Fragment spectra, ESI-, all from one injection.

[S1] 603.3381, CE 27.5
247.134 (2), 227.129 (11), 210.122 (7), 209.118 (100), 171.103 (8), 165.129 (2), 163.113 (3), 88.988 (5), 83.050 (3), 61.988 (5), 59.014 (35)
Fragments with one fitting formula: 171.103 C9H15O3-, 59.014 C2H3O2-. No confident formula. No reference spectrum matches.

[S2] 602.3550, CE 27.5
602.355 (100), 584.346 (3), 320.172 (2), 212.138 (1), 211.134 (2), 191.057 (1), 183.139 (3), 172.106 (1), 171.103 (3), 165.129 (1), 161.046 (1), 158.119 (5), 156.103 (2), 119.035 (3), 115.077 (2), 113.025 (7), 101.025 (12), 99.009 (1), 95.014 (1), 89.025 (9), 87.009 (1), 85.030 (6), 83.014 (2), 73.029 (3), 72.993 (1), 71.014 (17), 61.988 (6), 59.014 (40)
Formula candidates: C30H52NO11-, score 0.64. Assuming C30H52NO11-: fragment formulas: 584.346 C30H50NO10-, 320.172 C14H26NO7-, 211.134 C12H19O3-, 183.139 C11H19O2-, 171.103 C9H15O3-, 158.119 C8H16NO2-, 156.103 C8H14NO2-, 119.035 C4H7O4-, 115.077 C6H11O2-, 113.025 C5H5O3-, 101.025 C4H5O3-, 89.025 C3H5O3-, 85.030 C4H5O2-, 83.014 C4H3O2-, 73.029 C3H5O2-, 71.014 C3H3O2-, 59.014 C2H3O2-. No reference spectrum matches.

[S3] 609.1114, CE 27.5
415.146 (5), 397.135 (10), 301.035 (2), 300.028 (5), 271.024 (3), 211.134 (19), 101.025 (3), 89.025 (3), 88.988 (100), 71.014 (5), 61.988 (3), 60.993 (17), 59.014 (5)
Formula candidates: C18H31N2O17P2-, score 0.09. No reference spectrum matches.

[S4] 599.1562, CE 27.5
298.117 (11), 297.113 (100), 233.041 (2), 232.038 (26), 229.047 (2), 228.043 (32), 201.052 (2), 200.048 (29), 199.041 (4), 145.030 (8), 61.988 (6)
Formula candidates: C21H31N2O18-, score 0.12. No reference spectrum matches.

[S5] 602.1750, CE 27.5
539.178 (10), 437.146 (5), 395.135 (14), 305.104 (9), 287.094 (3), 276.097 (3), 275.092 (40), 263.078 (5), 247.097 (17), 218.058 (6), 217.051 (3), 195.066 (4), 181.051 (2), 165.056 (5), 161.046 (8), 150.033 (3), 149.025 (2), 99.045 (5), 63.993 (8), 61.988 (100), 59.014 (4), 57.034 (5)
Fragments with one fitting formula: 161.046 C6H9O5-, 57.034 C3H5O-. No confident formula. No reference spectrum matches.

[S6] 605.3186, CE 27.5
605.318 (100, C29H49O13- precursor), 587.311 (2), 545.297 (2), 543.277 (1), 191.056 (5, C7H11O6-), 161.046 (1), 149.046 (5, C5H9O5-), 131.036 (3, C5H7O4-), 125.025 (3, C6H5O3-), 119.035 (2, C4H7O4-), 113.025 (5, C5H5O3-), 101.025 (13, C4H5O3-), 99.045 (1), 99.009 (20, C4H3O3-), 97.030 (1), 96.970 (1), 96.960 (4), 89.025 (26, C3H5O3-), 85.030 (4, C4H5O2-), 83.014 (1), 78.959 (1), 73.030 (9, C3H5O2-), 72.993 (1), 71.014 (24, C3H3O2-), 61.988 (8), 59.014 (41, C2H3O2-), 58.006 (1), 57.035 (2, C3H5O-)
Tentative composition C29H49O13-.

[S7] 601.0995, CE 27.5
601.096 (2, C31H21O13- precursor), 344.086 (5), 343.082 (51), 342.071 (11), 341.067 (100, C18H13O7-), 325.072 (2), 285.040 (9, C15H9O6-), 284.029 (3), 283.024 (38), 282.017 (43), 260.028 (6), 259.025 (87, C13H7O6-), 257.009 (9), 256.033 (2), 255.030 (21), 229.014 (5), 227.035 (5, C13H7O4-), 226.027 (5), 215.035 (5, C12H7O4-), 211.134 (11), 187.041 (2), 171.103 (14), 61.988 (5), 59.014 (2)
Tentative composition C31H21O13-.
Ranked candidates for C31H22O13 [M-H]-: CC(C)(O)C1Oc2cc(O)c3c(=O)c4ccc(O)c(O)c4oc3c2C1Oc1ccc2c(=O)c3c(O)cc(O)cc3oc2c1O (31%); something else (69%)

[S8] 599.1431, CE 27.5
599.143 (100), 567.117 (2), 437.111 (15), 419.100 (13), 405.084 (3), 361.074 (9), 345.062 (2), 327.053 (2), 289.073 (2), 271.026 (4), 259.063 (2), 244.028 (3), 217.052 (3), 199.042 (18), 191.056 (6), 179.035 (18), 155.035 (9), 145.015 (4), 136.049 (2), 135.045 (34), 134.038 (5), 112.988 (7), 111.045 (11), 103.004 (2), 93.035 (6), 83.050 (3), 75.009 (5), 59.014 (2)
Fragments with one fitting formula: 155.035 C7H7O4-, 145.015 C5H5O5-, 111.045 C6H7O2-, 103.004 C3H3O4-, 93.035 C6H5O-, 83.050 C5H7O-, 75.009 C2H3O3-, 59.014 C2H3O2-. No confident formula. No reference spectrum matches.

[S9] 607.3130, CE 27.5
607.313 (100, C32H47O11- precursor), 545.168 (1), 495.258 (2), 430.268 (1), 429.265 (8, C26H37O5-), 275.166 (1, C17H23O3-), 209.119 (1, C12H17O3-), 207.140 (4, C13H19O2-), 191.056 (1, C7H11O6-), 137.097 (6, C9H13O-), 137.025 (1, C7H5O3-), 135.045 (1, C8H7O2-), 125.097 (3, C8H13O-), 125.025 (2, C6H5O3-), 121.066 (2, C8H9O-), 119.035 (1, C4H7O4-), 113.061 (2, C6H9O2-), 113.025 (2, C5H5O3-), 111.045 (3, C6H7O2-), 101.025 (5, C4H5O3-), 89.025 (4, C3H5O3-), 85.066 (1, C5H9O-), 85.029 (2, C4H5O2-), 73.029 (1, C3H5O2-), 71.014 (7, C3H3O2-), 61.988 (21), 59.014 (10, C2H3O2-), 57.034 (1, C3H5O-)
Tentative composition C32H47O11-.

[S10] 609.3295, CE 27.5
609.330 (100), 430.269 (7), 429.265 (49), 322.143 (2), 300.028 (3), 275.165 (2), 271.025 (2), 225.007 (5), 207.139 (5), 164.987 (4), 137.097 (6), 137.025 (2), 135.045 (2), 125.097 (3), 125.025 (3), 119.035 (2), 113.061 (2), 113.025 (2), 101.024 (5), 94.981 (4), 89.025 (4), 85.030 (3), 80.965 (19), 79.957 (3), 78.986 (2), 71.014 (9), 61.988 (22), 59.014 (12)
Fragments with one fitting formula: 137.097 C9H13O-, 125.097 C8H13O-, 125.025 C6H5O3-, 113.025 C5H5O3-, 101.024 C4H5O3-, 89.025 C3H5O3-, 85.030 C4H5O2-, 71.014 C3H3O2-, 59.014 C2H3O2-. No confident formula. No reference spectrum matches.

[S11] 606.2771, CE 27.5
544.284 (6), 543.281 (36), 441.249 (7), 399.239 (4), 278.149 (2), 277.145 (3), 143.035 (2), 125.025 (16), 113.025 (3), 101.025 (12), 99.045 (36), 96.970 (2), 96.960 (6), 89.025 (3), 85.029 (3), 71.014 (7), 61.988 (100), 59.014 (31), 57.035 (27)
Formula candidates: C27H44NO14-, score 0.87. Assuming C27H44NO14-: fragments: 441.249 C23H37O8-, 399.239 C21H35O7-, 125.025 C6H5O3-, 101.025 C4H5O3-, 99.045 C5H7O2-, 71.014 C3H3O2-, 59.014 C2H3O2-, 57.035 C3H5O-. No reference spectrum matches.

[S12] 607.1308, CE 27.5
607.131 (21, C27H27O16- precursor), 545.129 (11, C26H25O13-), 506.102 (6), 505.099 (39, C23H21O13-), 464.091 (6), 463.088 (51, C21H19O12-), 302.039 (4), 301.035 (48, C15H9O7-), 300.028 (100, C15H8O7-•), 283.119 (2), 283.025 (2), 272.029 (5), 271.025 (49), 256.033 (2), 255.030 (24), 243.030 (8, C13H7O5-), 227.035 (2), 178.999 (7), 163.004 (2), 151.004 (12), 121.030 (2), 107.014 (3)
Tentatively CC(O)(CC(=O)O)CC(=O)OCC1OC(Oc2c(-c3ccc(O)c(O)c3)oc3cc(O)cc(O)c3c2=O)C(O)C(O)C1O or a related isomer (C27H28O16, [M-H]-).
Ranked candidates for C27H28O16 [M-H]-: CC(O)(CC(=O)O)CC(=O)OCC1OC(Oc2c(-c3ccc(O)c(O)c3)oc3cc(O)cc(O)c3c2=O)C(O)C(O)C1O (53%); something else (47%)

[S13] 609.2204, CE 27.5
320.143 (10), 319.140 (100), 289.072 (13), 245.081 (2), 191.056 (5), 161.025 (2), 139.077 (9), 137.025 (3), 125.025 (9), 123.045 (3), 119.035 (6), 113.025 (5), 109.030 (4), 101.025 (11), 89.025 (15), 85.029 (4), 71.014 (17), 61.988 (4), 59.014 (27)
Fragments with one fitting formula: 125.025 C6H5O3-, 119.035 C4H7O4-, 113.025 C5H5O3-, 101.025 C4H5O3-, 89.025 C3H5O3-, 71.014 C3H3O2-, 59.014 C2H3O2-. Formula candidates: C29H37O14-, score 0.34. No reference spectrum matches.

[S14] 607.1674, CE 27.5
445.173 (4), 436.097 (5), 435.094 (42, C20H19O11-), 375.072 (3), 283.119 (10, C14H19O6-), 265.108 (5, C14H17O5-), 262.044 (8), 261.040 (100, C13H9O6-), 243.030 (46, C13H7O5-), 239.129 (23, C13H19O4-), 217.051 (6, C12H9O4-), 199.040 (15, C12H7O3-), 191.056 (4, C7H11O6-), 177.020 (3), 175.040 (10, C10H7O3-), 173.061 (5, C11H9O2-), 171.067 (7, C8H11O4-), 151.040 (4), 151.004 (7), 127.077 (7, C7H11O2-), 125.025 (5, C6H5O3-), 113.024 (3), 101.025 (3), 89.025 (4), 75.009 (10, C2H3O3-), 72.993 (8, C2HO3-), 71.014 (5, C3H3O2-), 59.014 (7, C2H3O2-)
Tentative composition C28H31O15-.

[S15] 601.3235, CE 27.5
601.323 (91, C30H49O12- precursor), 432.232 (2), 431.229 (19, C21H35O9-), 261.134 (11, C12H21O6-), 211.134 (4, C12H19O3-), 188.101 (3), 187.098 (77, C9H15O4-), 171.103 (5, C9H15O3-), 126.101 (5), 125.097 (100, C8H13O-), 123.082 (6, C8H11O-), 97.066 (13, C6H9O-), 61.988 (5), 57.034 (3)
Tentative composition C30H49O12-.

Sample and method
Study organism: Hypericum longistylum
MS platform: Q Exactive
Dataset: Reference metabolome of Hypericum longistylum, several tissues, redundant spectra removed
